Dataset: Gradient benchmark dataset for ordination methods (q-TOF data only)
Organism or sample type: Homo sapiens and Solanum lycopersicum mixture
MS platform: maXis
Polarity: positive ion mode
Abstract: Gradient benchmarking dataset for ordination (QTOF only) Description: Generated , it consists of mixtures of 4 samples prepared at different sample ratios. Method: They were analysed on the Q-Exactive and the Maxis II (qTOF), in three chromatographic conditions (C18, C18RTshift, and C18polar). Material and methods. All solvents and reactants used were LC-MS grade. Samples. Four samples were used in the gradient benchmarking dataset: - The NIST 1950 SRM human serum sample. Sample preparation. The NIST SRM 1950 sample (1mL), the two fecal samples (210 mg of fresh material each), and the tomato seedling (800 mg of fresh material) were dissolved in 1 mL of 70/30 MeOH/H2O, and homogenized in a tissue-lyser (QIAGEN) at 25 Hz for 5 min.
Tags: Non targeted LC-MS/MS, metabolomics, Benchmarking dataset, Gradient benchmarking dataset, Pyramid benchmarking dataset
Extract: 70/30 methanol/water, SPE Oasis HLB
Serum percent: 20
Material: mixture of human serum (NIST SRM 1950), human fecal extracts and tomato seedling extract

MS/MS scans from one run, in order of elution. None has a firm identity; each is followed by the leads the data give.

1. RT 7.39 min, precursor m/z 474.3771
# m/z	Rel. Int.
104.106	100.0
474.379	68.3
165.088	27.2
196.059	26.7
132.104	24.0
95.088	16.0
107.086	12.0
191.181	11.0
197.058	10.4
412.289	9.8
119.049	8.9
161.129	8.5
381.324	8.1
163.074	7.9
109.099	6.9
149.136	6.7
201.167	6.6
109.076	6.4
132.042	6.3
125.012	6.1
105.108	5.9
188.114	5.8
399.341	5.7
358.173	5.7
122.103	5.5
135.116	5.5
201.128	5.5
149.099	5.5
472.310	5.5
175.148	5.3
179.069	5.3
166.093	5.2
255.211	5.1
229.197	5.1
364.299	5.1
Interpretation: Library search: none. Formula: undetermined. Small ions: 135.116 C10H15+, 109.076 C6H9N2+, 107.086 C8H11+, 104.106 C5H14NO+.

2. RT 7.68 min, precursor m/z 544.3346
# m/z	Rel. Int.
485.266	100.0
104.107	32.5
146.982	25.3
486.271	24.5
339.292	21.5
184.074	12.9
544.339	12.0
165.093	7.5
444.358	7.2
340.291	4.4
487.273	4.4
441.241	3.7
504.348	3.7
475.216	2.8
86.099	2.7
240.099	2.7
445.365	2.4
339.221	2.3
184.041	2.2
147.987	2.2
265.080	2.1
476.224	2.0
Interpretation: The ion is C26H52NNaO7P+.

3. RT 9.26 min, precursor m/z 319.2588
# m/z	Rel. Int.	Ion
113.059	100.0	C6H9O2+
95.051	70.8
145.099	70.5
133.102	50.6
121.101	49.9	C9H13+ (loss of C10H23NaO2)
131.085	43.2
147.117	37.3	C11H15+ (loss of C8H21NaO2)
245.225	37.1	C18H29+ (loss of CH7NaO2)
91.054	35.1	C7H7+
159.115	34.1
95.086	33.4	C7H11+
107.086	33.4	C8H11+
129.071	33.1
93.070	32.9	C7H9+
119.086	30.4	C9H11+
161.134	29.9
105.070	29.3	C8H9+
163.150	29.2
87.046	26.8
187.149	26.2
189.163	22.2
157.103	19.4
229.191	19.3
243.211	18.9
143.083	17.8
149.132	17.8	C11H17+ (loss of C8H19NaO2)
128.062	16.9
79.054	16.2	C6H7+
135.116	14.7	C10H15+ (loss of C9H21NaO2)
173.133	14.5
109.064	13.8	C7H9O+
171.119	13.8
213.163	13.5
115.056	13.4
106.072	13.0
160.120	13.0
Interpretation: Likely the lipid FA 18:1 methyl ester (C19H36O2, [M+Na]+). Another ion of the same compound would help confirm this.

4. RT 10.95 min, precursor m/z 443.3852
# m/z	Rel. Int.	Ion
189.162	100.0
203.180	87.4	C15H23+
188.071	61.4
207.173	57.7	C14H23O+
147.118	56.7
271.244	45.6
443.389	44.7	C30H51O2+ (precursor)
165.091	42.5	C10H13O2+
425.375	41.8	C30H49O+ (loss of H2O)
133.102	40.6
221.190	40.1	C15H25O+
123.116	37.3	C9H15+
187.147	35.0	C14H19+
135.118	33.3
161.133	31.9	C12H17+
163.149	31.5
119.085	29.6	C9H11+
149.133	29.1	C11H17+
217.194	27.1	C16H25+
175.148	26.7	C13H19+
191.179	26.2	C14H23+
204.183	23.9
109.101	22.9	C8H13+
95.087	22.6
201.165	22.3
145.101	21.8	C11H13+
159.114	21.7
159.094	21.6
121.101	21.3	C9H13+
177.162	20.6	C13H21+
107.086	19.3	C8H11+
215.177	19.0
407.366	18.9	C30H47+ (loss of 2 H2O)
189.075	18.5
105.068	18.1
229.195	17.0	C17H25+
Interpretation: The ion is C30H51O2+. Likely class: Prenol lipids.

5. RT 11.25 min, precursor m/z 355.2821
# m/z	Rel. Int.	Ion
113.059	100.0	C6H9O2+
95.049	40.0	C6H7O+
277.253	29.1
295.260	12.0
114.064	8.0
278.253	4.4
109.099	3.6
105.071	3.0
137.093	2.9
96.053	2.9
121.101	2.7
109.064	2.4
296.261	2.4
81.069	2.1
Interpretation: Ion formula probably C21H39O4+. Another ion of the same compound would help confirm this.

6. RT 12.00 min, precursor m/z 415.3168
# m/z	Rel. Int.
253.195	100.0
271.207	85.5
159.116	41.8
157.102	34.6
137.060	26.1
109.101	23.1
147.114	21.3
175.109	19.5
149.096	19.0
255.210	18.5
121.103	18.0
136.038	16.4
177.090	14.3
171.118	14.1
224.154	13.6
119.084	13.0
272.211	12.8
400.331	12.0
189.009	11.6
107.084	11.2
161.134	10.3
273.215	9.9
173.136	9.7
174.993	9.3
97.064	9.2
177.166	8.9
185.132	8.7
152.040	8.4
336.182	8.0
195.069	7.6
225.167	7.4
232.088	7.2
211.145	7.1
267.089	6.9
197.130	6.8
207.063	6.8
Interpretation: Ion formula probably C27H43O3+. A better scan would help confirm this.

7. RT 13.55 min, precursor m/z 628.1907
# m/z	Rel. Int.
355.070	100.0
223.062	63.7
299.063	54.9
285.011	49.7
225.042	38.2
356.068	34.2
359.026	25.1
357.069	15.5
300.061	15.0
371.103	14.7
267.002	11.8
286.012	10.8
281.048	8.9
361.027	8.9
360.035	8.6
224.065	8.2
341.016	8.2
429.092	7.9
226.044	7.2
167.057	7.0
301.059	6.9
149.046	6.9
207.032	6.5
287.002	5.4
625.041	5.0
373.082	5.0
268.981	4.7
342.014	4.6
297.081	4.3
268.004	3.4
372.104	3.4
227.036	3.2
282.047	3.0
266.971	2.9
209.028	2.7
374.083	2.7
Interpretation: Likely siloxane background ion.

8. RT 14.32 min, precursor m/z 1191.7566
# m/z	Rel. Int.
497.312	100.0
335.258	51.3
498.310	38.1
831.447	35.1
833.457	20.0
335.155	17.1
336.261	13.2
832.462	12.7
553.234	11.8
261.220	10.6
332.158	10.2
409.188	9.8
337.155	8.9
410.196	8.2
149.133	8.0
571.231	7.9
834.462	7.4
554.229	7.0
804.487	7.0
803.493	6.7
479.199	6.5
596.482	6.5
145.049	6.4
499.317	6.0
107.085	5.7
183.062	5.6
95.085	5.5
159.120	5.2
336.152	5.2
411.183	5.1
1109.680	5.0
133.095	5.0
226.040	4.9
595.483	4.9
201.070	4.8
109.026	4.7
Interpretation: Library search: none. Formula: undetermined. Small ions: 149.133 C11H17+, 107.085 C8H11+, 95.085 C7H11+.

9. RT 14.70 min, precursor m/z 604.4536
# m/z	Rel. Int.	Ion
334.242	100.0	C17H36NO3S+
253.216	36.7	C16H29O2+
320.223	20.9
586.450	20.2	C33H64NO5S+ (loss of H2O)
124.008	17.5
348.254	14.6
239.202	10.7
587.454	10.2
252.265	9.2
254.225	8.5
211.208	8.4
601.411	8.1
588.465	7.9
197.080	7.4	C10H13O4+
338.213	7.4
121.062	7.0
336.251	6.7
335.168	6.6
352.248	6.2
267.232	6.2	C17H31O2+
604.454	6.2	C33H66NO6S+ (precursor)
547.372	6.0
256.221	6.0
266.282	6.0
265.185	5.4
602.480	5.3
170.192	5.3
253.279	5.3
Interpretation: [M+H]+ of C33H65NO6S; a weak lead is CCCCCCCCC=CCCCCC(O)C(=O)NC(CS(=O)(=O)O)C(O)CCCCCCCCCCCCCC or something close to it. A better scan would help confirm this.

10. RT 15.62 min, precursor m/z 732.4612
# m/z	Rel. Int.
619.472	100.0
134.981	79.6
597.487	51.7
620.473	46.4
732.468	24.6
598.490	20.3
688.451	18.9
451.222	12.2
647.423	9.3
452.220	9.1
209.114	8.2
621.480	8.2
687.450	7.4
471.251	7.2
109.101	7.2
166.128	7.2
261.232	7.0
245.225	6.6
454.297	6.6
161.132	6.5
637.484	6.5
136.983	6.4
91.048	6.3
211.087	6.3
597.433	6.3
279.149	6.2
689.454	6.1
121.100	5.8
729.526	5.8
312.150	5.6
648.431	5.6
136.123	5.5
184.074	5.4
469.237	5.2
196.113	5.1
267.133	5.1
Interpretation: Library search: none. Formula: undetermined. Small ions: 161.132 C12H17+, 121.100 C9H13+, 109.101 C8H13+.

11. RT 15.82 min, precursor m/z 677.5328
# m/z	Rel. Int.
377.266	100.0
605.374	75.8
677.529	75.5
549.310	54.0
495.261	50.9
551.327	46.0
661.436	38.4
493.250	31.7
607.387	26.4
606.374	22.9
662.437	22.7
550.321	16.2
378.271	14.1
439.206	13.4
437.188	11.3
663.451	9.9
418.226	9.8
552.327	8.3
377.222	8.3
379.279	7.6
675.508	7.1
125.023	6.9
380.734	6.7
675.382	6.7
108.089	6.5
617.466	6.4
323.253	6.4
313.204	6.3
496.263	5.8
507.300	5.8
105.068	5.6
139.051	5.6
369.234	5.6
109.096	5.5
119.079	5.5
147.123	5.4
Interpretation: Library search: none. Formula: undetermined. Small ions: 147.123 C5H15N4O+, 125.023 C6H5O3+.

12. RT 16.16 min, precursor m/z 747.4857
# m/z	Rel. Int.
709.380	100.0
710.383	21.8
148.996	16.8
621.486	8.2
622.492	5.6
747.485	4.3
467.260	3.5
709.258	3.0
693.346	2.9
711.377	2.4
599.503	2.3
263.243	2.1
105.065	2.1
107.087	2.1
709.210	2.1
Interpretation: Ion formula probably C41H73NaO8P+. Some main peaks are unassigned, so the spectrum may be mixed.
